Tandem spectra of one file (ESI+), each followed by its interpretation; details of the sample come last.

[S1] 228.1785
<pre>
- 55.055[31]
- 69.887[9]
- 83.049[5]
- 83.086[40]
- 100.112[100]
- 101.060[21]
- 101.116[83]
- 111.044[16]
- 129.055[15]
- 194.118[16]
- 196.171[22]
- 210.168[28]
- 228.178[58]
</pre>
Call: Neutral losses: H2O to 210.168. Small ions: 100.112 C6H14N+, 83.086 C6H11+, 55.055 C4H7+.

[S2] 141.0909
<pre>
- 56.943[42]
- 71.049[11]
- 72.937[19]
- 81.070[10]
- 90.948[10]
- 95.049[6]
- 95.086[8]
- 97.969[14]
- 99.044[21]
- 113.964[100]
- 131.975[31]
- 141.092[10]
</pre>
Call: Likely formula C8H12O2 ([M+H]+, ion C8H13O2+). Some main peaks are unassigned, so the spectrum may be mixed.

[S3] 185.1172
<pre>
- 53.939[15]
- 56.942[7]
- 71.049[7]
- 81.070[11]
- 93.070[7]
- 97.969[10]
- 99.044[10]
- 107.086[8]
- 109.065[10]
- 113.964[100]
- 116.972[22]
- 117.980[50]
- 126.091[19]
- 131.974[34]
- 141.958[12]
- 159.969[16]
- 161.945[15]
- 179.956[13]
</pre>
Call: Likely formula C10H16O3 ([M+H]+, ion C10H17O3+). Some main peaks are unassigned, so the spectrum may be mixed.

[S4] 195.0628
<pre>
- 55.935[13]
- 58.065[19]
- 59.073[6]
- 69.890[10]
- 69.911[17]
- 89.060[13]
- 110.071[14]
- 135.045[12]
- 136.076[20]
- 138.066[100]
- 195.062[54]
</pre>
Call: Small ions: 138.066 C6H8N3O+, 89.060 C4H9O2+, 58.065 C3H8N+.

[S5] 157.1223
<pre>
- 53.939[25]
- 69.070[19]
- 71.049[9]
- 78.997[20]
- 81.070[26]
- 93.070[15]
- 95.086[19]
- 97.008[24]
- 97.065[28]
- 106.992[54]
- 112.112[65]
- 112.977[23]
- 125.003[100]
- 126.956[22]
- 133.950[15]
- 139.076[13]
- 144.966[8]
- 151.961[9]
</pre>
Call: Likely formula C9H16O2 ([M+H]+, ion C9H17O2+). Some main peaks are unassigned, so the spectrum may be mixed.

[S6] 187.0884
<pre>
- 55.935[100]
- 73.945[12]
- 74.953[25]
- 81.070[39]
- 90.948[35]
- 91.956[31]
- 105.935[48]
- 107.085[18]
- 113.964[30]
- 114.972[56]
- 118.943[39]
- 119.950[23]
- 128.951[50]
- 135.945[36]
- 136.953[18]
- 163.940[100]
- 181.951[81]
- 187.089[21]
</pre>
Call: Small ions: 107.085 C8H11+, 81.070 C6H9+.

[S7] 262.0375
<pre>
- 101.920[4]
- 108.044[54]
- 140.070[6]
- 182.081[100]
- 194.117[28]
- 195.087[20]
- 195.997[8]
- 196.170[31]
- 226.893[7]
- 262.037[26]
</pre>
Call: Neutral losses: SO3 to 182.081. Small ions: 108.044 C6H6NO+.

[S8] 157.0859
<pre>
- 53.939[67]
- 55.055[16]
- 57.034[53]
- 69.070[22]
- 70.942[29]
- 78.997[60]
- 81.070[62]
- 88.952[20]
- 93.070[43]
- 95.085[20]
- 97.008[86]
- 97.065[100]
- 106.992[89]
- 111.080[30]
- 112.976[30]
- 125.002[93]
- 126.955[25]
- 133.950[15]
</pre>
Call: Tentative composition C8H13O3+. Some main peaks are unassigned, so the spectrum may be mixed.

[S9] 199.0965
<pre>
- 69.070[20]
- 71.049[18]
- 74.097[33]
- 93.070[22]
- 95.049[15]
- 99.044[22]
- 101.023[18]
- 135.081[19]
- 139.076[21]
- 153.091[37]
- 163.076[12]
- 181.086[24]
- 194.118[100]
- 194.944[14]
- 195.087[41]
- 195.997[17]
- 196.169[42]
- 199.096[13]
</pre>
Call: The ion is C10H15O4+. Some main peaks are unassigned, so the spectrum may be mixed.

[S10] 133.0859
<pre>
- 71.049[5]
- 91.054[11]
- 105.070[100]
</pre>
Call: Likely formula C6H12O3 ([M+H]+, ion C6H13O3+). Some main peaks are unassigned, so the spectrum may be mixed.

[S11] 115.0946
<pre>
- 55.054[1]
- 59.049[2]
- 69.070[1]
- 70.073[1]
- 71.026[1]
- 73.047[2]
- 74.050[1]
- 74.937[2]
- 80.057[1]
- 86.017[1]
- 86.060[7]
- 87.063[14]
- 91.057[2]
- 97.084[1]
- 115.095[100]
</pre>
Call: Neutral losses: C2H4 to 87.063, H2O + NH3 to 80.057, C3H6 to 73.047.

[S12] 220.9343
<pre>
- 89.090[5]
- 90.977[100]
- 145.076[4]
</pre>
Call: Reads as inorganic or metal-containing ion. Estimated probability 0.65.

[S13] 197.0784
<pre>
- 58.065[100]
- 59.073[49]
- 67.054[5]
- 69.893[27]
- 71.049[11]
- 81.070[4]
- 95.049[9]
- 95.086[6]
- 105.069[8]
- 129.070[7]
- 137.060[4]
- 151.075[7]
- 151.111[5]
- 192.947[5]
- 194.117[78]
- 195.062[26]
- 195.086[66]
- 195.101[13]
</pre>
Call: Small ions: 105.069 C8H9+, 95.086 C7H11+, 71.049 C4H7O+, 58.065 C3H8N+.

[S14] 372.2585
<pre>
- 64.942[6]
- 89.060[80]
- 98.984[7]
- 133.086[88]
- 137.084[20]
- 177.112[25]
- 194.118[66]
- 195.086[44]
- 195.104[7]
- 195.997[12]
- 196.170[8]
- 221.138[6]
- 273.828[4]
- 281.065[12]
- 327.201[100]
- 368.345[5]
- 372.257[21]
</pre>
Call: Tentative composition C16H38NO8+. Class: Organooxygen compounds. Estimated probability 0.72.
Fragment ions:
- 89.060 C4H9O2+
- 133.086 C6H13O3+
- 177.112 C8H17O4+
- 194.118 C11H16NO2+
- 195.086 C7H15O6+
- 196.170 C12H22NO+
- 327.201 C14H31O8+
- 372.257 C16H38NO8+ (precursor)

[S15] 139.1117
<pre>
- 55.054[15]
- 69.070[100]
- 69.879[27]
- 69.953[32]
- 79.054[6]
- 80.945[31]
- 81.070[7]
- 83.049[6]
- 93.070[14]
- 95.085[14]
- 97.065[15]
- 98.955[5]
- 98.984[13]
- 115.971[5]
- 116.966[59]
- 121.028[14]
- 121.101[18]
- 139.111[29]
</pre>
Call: The ion is C9H15O+.
